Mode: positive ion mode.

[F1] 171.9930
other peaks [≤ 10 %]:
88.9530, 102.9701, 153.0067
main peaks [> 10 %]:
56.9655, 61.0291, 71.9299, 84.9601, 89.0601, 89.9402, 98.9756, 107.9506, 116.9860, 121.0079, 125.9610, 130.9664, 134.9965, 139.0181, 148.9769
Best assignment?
Reads as inorganic or metal-containing ion. It comes off at 1.0 min.

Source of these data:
Mass spectrometer: Q Exactive Plus
Preparation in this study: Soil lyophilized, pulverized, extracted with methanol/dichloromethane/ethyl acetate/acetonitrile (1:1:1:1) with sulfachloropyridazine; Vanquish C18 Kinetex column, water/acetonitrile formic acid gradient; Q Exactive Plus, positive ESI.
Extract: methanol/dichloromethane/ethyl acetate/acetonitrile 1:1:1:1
State: PA
Setting: city: Collegeville
Method: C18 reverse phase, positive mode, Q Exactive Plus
Material: backyard soil
Dataset: Universtiy of Oklahoma USA soils 2019
Tags: soil, citizen science
